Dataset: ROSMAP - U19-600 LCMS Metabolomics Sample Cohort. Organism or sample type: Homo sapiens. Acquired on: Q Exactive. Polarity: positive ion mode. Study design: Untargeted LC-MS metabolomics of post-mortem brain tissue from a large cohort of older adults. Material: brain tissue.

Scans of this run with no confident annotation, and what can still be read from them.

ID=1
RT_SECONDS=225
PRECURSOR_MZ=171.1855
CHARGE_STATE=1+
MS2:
100.112(999) C6H14N+
109.101(660)
142.146(390)
67.055(331) C5H7+
155.106(120)
113.108(104) C6H13N2+
72.081(102) C4H10N+
171.185(93) precursor
148.977(89)
130.966(84)
101.116(62)
86.097(55) C5H12N+
88.953(55)
128.144(54) C8H18N+
89.071(49)
119.086(48)
95.086(47)
83.086(46) C6H11+
ID: Ion C10H23N2+, likely [M+H]+ of C10H22N2; structure open. Estimated probability 0.85.

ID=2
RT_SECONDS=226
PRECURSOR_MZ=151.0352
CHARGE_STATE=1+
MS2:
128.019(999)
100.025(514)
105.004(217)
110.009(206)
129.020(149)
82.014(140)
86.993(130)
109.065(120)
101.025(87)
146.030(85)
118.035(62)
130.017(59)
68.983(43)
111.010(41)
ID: Likely magnesium adduct ion: MgC5H7N2O2+. Estimated probability 0.79.

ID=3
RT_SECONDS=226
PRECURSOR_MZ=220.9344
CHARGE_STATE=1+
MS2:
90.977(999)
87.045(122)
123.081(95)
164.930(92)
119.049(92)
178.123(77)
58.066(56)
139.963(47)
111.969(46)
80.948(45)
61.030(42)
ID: Reads as inorganic or metal-containing ion. Estimated probability 0.80.

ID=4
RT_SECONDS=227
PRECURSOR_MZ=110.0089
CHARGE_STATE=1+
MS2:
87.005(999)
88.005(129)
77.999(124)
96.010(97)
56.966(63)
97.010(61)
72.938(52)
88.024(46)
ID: Likely magnesium adduct ion: MgC3H4NO2+. Estimated probability 0.94.

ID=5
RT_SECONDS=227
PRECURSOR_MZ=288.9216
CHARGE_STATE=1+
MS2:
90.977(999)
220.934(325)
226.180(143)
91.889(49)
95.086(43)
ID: Reads as inorganic or metal-containing ion. A better scan would help confirm this. Estimated probability 0.78.

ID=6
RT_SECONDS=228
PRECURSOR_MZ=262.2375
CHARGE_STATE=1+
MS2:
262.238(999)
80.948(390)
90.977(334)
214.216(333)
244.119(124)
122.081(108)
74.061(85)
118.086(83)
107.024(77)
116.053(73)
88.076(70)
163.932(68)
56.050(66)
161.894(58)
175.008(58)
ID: Tentative composition C14H32NO3+. A better scan would help confirm this.

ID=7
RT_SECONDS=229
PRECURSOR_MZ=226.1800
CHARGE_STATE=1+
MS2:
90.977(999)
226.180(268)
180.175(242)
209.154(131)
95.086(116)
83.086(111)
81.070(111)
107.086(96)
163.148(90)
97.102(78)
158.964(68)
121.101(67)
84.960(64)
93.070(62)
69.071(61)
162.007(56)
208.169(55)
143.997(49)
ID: Tentative composition C13H24NO2+. Some main peaks are unassigned, so the spectrum may be mixed.

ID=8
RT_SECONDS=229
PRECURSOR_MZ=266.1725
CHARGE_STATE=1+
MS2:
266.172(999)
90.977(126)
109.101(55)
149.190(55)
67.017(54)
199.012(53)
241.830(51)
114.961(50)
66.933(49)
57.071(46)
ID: Composition C13H25NNaO3+; not identified further. This ion alone may not settle the call.

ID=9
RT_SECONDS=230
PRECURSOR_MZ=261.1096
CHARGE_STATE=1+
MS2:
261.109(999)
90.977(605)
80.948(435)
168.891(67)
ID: Composition C13H18NaO4+; not identified further. This ion alone may not settle the call. Some main peaks are unassigned, so the spectrum may be mixed.

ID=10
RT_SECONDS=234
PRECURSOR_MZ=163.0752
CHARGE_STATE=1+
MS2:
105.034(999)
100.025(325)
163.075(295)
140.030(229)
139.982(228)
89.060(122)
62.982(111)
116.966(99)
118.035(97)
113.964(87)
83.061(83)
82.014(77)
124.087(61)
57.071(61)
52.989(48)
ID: Composition C10H11O2+; not identified further.

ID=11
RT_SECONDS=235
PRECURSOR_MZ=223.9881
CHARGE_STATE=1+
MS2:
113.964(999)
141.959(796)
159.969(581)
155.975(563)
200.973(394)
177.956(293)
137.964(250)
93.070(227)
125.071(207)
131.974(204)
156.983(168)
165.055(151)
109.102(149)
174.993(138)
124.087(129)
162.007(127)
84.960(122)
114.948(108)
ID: Reads as inorganic or metal-containing ion. Estimated probability 0.80.

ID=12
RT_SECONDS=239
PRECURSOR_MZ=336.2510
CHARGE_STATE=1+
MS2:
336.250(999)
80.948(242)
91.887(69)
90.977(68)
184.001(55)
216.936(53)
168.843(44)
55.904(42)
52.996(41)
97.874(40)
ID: Composition C18H35NNaO3+; not identified further. This ion alone may not settle the call.

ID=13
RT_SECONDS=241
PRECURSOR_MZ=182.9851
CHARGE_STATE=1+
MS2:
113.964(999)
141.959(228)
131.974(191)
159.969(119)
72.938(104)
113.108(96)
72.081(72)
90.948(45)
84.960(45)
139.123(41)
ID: Reads as inorganic or metal-containing ion. Estimated probability 0.80.

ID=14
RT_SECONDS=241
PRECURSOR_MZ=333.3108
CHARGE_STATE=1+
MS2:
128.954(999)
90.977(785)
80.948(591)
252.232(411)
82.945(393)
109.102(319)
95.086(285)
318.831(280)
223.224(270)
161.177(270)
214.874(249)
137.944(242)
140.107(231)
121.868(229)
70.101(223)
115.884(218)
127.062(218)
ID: Fragments with one fitting formula: 109.102 C8H13+, 95.086 C7H11+. No confident formula. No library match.

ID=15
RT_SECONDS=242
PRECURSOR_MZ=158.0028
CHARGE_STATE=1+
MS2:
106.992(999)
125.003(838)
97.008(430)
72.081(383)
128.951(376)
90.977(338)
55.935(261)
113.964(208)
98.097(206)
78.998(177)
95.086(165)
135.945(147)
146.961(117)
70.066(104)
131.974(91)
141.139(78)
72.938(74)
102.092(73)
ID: No confident formula. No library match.

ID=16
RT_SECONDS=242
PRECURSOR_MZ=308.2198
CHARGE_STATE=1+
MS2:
308.220(999) precursor
194.115(460) C9H17NNaO2+
208.131(119) C10H19NNaO2+
275.201(68)
90.977(65)
80.948(63)
291.195(60) C16H28NaO3+
195.119(56)
135.080(47) C9H11O+
93.071(46) C7H9+
120.926(45)
183.948(45)
165.091(44) C10H13O2+
199.115(43)
221.203(43)
194.867(42)
114.866(41)
271.176(40)
ID: Tentative composition C16H31NNaO3+. A better scan would help confirm this. Estimated probability 0.80.
Chance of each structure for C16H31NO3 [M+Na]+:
  Gly-C14:0, CCCCCCCCCCCCCC(=O)NCC(=O)O, p=0.13
  something else, p=0.87

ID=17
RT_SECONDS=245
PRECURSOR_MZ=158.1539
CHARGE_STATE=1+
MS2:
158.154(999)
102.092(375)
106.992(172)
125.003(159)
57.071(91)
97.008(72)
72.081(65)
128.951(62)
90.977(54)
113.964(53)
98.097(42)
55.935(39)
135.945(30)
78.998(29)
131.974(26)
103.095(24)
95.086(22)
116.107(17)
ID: Composition C9H20NO+; not identified further.

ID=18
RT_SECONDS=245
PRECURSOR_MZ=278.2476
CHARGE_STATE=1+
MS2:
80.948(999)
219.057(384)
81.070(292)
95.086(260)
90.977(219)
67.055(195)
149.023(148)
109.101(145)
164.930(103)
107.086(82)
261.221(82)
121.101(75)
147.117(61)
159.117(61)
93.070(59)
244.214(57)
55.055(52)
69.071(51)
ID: Tentative composition C18H32NO+. Some main peaks are unassigned, so the spectrum may be mixed.

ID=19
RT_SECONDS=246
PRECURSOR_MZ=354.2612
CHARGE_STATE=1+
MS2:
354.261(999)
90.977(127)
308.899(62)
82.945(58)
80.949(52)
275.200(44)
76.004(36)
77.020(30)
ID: Tentative composition C18H37NNaO4+. This ion alone may not settle the call.

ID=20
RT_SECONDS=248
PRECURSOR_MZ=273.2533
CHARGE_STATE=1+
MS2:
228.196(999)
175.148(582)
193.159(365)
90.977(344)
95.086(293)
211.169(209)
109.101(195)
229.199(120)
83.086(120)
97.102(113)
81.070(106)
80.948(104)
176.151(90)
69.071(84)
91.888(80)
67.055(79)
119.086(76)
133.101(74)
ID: Precursor loses C2H7N to 228.196. Fragments with one fitting formula: 97.102 C7H13+, 83.086 C6H11+, 69.071 C5H9+, 67.055 C5H7+. Formula candidates: C15H33N2O2+ (56% of fragment height). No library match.

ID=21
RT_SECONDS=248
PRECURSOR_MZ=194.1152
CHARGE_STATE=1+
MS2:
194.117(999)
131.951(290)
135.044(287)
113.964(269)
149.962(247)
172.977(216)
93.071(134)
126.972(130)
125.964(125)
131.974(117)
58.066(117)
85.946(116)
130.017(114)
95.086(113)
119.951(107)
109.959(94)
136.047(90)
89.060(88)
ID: Reads as inorganic or metal-containing ion. A better scan would help confirm this. Estimated probability 0.78.

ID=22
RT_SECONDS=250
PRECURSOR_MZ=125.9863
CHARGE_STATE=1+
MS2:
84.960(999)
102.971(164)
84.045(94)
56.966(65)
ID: Likely calcium adduct ion: CaC3H4NO2+. Estimated probability 0.65.

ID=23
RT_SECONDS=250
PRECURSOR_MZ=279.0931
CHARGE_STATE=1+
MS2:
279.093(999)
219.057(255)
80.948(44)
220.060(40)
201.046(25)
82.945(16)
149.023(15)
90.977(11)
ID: Tentative composition C18H16OP+.

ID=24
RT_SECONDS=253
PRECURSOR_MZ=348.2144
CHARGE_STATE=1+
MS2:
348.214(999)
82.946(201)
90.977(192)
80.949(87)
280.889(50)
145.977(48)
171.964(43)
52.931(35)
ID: Tentative composition C18H31NNaO4+. A better scan would help confirm this.

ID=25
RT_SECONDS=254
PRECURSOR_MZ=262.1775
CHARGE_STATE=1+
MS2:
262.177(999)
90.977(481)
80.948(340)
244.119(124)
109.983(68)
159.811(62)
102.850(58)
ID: Reads as inorganic or metal-containing ion. A better scan would help confirm this. Estimated probability 0.78.
